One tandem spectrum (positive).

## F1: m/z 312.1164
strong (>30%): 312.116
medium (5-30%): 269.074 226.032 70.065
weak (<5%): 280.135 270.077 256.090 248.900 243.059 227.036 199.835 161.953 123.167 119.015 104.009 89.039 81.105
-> [M+H]+ of C17H17N3OS; a weak lead is 6-piperazin-1-ylbenzo[b][1,4]benzothiazepin-2-ol, Oc1ccc2c(c1)Sc1ccccc1C(N1CCNCC1)=N2 or something close to it. RT 1.5 min.
Fragment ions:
70.065 C4H8N+
89.039 C7H5+
226.032 C13H8NOS+ loss of C4H10N2
243.059 C13H11N2OS+ loss of C4H7N
256.090 C14H14N3S+ loss of C3H4O
269.074 C15H13N2OS+ loss of C2H5N
312.116 precursor
Structure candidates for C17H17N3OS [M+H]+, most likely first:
6-piperazin-1-ylbenzo[b][1,4]benzothiazepin-2-ol, Oc1ccc2c(c1)Sc1ccccc1C(N1CCNCC1)=N2: 46%
other: 54%

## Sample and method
Sample origin: Homo sapiens
MS platform: Q Exactive
Study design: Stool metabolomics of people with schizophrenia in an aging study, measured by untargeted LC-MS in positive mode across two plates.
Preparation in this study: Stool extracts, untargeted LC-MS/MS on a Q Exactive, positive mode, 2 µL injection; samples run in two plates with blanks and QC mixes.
Material: stool
Clinical group: schizophrenia
Method: positive mode, Q Exactive
Data set: Schizophrenia and aging study
